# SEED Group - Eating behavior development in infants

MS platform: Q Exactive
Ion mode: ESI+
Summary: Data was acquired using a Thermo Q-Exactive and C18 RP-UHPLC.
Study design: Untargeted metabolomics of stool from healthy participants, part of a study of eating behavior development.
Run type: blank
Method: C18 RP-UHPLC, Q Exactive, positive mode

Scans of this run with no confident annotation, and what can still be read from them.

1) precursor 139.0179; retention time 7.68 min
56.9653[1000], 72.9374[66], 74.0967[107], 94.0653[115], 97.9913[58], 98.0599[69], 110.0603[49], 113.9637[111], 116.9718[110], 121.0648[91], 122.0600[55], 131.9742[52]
Reads as inorganic or metal-containing ion. Confidence 0.80.

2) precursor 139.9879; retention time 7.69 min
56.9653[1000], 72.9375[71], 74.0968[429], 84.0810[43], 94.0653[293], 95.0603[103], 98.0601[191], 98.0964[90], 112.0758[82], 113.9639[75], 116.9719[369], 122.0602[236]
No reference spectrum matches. Formula: undetermined.

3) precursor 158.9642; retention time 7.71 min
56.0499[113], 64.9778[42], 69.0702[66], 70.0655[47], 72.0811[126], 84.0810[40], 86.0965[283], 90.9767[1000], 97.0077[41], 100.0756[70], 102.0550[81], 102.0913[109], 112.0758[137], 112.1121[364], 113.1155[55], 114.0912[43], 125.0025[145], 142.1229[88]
Reads as inorganic or metal-containing ion. A better scan would help confirm this. Confidence 0.76.

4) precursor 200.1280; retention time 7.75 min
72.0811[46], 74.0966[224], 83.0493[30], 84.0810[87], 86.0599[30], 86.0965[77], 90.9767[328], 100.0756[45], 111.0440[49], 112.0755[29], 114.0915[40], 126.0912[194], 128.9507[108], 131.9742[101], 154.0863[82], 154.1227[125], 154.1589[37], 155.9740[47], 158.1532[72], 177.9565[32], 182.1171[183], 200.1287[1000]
Composition C10H18NO3+; not identified further. Confidence 0.99.

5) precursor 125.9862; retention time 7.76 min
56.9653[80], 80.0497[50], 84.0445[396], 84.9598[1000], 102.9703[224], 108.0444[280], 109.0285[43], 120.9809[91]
Probably not a sample metabolite as such: calcium adduct ion, CaC3H4NO2+. Confidence 0.65.

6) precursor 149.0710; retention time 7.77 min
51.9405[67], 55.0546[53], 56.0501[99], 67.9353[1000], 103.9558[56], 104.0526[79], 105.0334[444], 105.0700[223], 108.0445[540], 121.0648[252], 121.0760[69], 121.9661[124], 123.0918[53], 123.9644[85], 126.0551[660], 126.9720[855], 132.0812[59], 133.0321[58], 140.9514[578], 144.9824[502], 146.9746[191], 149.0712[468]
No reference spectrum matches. Formula: undetermined. Small ions: 121.0760 C7H9N2+, 121.0648 C8H9O+, 108.0445 C6H6NO+, 105.0700 C8H9+, 56.0501 C3H6N+.

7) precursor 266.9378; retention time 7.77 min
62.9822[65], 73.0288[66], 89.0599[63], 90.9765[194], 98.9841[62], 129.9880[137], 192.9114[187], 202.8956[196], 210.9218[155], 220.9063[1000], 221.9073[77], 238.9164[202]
Reads as inorganic or metal-containing ion. Confidence 0.80.

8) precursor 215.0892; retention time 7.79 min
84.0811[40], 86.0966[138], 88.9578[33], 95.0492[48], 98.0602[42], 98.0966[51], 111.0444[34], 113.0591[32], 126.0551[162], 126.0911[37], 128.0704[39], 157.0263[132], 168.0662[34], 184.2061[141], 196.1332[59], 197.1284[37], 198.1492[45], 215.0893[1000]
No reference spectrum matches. Formula: undetermined. Small ions: 168.0662 C8H10NO3+, 98.0602 C5H8NO+, 84.0811 C5H10N+.

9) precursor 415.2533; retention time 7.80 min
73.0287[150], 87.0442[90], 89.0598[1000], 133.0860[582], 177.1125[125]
[M+H]+ of C18H38O10; best candidate, uncertain: Nonaethylene glycol, OCCOCCOCCOCCOCCOCCOCCOCCOCCO. Confidence 0.54.
Structure candidates for C18H38O10 [M+H]+, most likely first: Nonaethylene glycol, OCCOCCOCCOCCOCCOCCOCCOCCOCCO (0.54) | other (0.46)

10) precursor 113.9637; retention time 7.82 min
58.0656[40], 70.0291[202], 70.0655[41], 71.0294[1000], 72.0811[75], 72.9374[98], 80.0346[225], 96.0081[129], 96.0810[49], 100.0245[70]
Probably not a sample metabolite as such: iron adduct ion, FeC2H4NO+. A better scan would help confirm this. Confidence 0.95.

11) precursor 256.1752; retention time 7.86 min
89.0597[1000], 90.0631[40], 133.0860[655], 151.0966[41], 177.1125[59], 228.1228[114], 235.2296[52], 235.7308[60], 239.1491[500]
[M+NH4]+ of C10H22O6; probably pentaethylene glycol, OCCOCCOCCOCCOCCO or a near isomer. Likely class: Organooxygen compounds. Confidence 0.74.
Structure candidates for C10H22O6 [M+NH4]+, most likely first: pentaethylene glycol, OCCOCCOCCOCCOCCO (0.45) | other (0.55)

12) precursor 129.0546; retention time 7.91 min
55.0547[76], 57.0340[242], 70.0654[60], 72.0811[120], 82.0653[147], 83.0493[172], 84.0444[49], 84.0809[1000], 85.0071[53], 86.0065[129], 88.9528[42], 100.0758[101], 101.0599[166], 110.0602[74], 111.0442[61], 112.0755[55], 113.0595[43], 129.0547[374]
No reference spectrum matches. Formula: undetermined. Precursor loses CO to 101.0599, CH2O2 to 83.0493. Small ions: 111.0442 C6H7O2+, 101.0599 C5H9O2+, 83.0493 C5H7O+, 57.0340 C3H5O+, 55.0547 C4H7+.

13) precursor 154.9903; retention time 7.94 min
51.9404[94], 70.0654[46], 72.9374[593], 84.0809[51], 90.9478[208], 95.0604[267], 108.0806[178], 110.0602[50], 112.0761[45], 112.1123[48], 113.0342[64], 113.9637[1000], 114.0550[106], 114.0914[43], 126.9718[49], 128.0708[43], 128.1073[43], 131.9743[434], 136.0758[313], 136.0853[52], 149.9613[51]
Probably not a sample metabolite as such: iron adduct ion, FeC4H7N2O+. Confidence 0.95.

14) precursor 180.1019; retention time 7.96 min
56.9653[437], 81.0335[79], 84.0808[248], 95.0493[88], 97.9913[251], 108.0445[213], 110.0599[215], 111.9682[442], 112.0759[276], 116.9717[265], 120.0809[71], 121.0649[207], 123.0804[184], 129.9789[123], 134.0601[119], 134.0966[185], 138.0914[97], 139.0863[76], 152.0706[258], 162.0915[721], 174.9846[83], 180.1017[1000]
Likely formula C10H13NO2 ([M+H]+, ion C10H14NO2+). Confidence 0.78.

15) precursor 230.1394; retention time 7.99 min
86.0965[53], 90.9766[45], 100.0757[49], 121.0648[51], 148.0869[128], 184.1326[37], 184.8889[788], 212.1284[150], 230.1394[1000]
Best ion formula, uncertain: C11H20NO4+. The call may need more than this one scan.

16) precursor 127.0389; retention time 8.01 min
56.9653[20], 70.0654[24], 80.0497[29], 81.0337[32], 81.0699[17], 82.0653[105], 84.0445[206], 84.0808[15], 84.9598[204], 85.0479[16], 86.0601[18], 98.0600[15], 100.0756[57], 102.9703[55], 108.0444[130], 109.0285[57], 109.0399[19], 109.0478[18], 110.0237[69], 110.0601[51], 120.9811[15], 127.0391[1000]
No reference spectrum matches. Formula: undetermined. Precursor loses H2O to 109.0285, CH2O2 to 81.0337. Small ions: 109.0285 C6H5O2+, 81.0337 C5H5O+.

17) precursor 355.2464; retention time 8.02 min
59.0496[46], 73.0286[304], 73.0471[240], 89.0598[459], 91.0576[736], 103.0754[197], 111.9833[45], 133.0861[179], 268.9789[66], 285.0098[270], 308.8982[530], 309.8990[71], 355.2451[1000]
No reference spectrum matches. Formula: undetermined. Small ions: 133.0861 C6H13O3+, 103.0754 C5H11O2+, 89.0598 C4H9O2+, 73.0286 C3H5O2+, 59.0496 C3H7O+.

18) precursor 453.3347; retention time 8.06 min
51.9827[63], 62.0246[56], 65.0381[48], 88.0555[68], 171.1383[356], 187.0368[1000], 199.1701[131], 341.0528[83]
Best ion formula, uncertain: C30H45O3+. May be an in-source fragment. Some main peaks are unassigned, so the spectrum may be mixed.

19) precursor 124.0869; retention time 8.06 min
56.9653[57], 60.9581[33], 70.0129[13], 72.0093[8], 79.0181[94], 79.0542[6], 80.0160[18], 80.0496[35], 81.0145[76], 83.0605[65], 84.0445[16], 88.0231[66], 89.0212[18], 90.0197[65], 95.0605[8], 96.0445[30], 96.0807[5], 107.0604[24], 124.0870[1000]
Best ion formula, uncertain: C6H10N3+.

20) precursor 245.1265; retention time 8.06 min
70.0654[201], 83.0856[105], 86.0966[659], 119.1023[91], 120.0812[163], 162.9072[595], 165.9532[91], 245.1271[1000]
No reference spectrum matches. Formula: undetermined. Small ions: 120.0812 C8H10N+, 86.0966 C5H12N+, 83.0856 C6H11+, 70.0654 C4H8N+.

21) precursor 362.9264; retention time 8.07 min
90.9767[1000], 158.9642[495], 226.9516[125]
Probably not a sample metabolite as such: salt cluster ion, C5H5O10Na6+. Confidence 0.94.

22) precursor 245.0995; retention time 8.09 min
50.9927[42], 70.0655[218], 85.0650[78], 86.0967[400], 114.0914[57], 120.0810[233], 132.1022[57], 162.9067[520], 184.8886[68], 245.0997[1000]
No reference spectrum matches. Formula: undetermined. Small ions: 120.0810 C8H10N+, 114.0914 C6H12NO+, 86.0967 C5H12N+, 85.0650 C5H9O+, 70.0655 C4H8N+.
